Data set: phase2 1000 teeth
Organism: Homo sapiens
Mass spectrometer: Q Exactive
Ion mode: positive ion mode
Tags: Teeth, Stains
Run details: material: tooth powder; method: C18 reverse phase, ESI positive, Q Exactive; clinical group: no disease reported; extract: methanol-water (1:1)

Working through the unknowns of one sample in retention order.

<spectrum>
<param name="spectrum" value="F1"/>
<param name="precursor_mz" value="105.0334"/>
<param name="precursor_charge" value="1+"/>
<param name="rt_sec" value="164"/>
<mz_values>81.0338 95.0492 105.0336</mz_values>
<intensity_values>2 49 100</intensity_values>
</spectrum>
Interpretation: Ion formula probably C7H5O+.

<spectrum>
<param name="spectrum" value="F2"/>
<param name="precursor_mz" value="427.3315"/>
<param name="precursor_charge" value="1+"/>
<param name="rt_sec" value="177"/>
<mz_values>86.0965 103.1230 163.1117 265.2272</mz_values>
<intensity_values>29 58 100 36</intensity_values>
<ion>"C5H12N+" "C5H15N2+" "C11H15O+" "C16H29N2O+"</ion>
</spectrum>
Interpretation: Ion C27H43N2O2+, likely [M+H]+ of C27H42N2O2; structure open.

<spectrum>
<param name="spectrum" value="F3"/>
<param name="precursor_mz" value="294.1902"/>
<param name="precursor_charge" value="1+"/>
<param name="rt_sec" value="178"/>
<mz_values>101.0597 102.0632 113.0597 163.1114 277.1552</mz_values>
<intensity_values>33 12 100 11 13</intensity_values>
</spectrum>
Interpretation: Candidate ion formulas, none certain: C13H28NO6+, score 0.52. Assuming C13H28NO6+: assigned ions: 163.1114 C11H15O+, 113.0597 C6H9O2+, 101.0597 C5H9O2+. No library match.

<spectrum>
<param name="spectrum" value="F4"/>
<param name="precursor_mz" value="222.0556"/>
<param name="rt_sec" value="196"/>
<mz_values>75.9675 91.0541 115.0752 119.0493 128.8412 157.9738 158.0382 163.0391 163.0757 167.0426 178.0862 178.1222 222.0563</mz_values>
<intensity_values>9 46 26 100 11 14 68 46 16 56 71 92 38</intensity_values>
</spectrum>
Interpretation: Composition C9H13NNaO2S+; not identified further. Another ion of the same compound would help confirm this.

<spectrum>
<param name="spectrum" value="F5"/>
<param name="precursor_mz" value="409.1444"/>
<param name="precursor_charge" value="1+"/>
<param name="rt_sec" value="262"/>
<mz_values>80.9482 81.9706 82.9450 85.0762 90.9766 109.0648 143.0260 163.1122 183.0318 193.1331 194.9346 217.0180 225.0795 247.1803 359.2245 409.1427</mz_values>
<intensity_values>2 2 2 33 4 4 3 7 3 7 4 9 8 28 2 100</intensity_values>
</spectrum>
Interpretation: Low-mass fragments fit 163.1122 C11H15O+, 109.0648 C7H9O+, 85.0762 C4H9N2+. Candidate ion formulas, none certain: C21H27Cl2N2O2+, score 0.49. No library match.

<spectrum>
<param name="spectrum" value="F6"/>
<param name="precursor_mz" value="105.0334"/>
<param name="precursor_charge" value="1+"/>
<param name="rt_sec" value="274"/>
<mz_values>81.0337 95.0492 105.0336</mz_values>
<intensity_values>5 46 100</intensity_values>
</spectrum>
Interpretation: Ion C7H5O+, likely [M+H]+ of C7H4O; structure open.

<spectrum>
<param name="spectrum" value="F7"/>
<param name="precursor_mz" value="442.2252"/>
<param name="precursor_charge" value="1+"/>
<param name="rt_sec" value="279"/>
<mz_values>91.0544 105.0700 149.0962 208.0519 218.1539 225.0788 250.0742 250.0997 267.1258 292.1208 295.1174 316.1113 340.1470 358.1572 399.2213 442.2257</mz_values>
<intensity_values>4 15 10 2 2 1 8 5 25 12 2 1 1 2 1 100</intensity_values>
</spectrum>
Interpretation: Low-mass fragments fit 149.0962 C10H13O+, 105.0700 C8H9+, 91.0544 C7H7+. Often a marker: 91.0544 (benzyl or tropylium); isomers are possible. Candidate ion formulas, none certain: C25H33ClN3O2+, score 0.16. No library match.

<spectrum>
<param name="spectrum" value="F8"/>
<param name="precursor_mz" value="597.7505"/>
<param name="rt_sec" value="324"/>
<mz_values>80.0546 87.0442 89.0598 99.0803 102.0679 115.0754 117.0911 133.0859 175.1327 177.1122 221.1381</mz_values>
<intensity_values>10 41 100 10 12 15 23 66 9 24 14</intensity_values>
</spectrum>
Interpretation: Low-mass fragments fit 133.0859 C6H13O3+, 117.0911 C6H13O2+, 115.0754 C6H11O2+, 99.0803 C6H11O+, 89.0598 C4H9O2+, 87.0442 C4H7O2+. Often a marker: 133.0859 (polyethylene glycol unit), 89.0598 (polyethylene glycol unit); isomers are possible. No confident formula. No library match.

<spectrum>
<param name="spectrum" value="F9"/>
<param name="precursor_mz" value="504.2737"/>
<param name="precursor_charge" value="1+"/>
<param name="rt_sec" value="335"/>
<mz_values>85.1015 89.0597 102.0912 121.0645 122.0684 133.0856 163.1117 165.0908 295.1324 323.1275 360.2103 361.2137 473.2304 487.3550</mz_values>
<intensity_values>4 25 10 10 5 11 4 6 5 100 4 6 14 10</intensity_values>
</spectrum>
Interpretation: Mass differences fit CH5N to 473.2304. Low-mass fragments fit 102.0912 C5H12NO+, 89.0597 C4H9O2+. Often a marker: 89.0597 (polyethylene glycol unit); isomers are possible. No confident formula. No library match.

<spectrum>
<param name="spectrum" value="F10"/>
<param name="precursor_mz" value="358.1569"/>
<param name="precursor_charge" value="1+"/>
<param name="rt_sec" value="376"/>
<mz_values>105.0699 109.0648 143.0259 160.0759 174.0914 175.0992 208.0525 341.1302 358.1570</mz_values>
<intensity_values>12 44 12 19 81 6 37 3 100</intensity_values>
<ion>"C8H9+" "C7H9O+" "C7H8ClO+" "C10H10NO+" "C11H12NO+" "" "C11H11ClNO+" "C21H22ClO2+ (loss of NH3)" "C21H25ClNO2+ precursor"</ion>
</spectrum>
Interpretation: Ion formula probably C21H25ClNO2+.
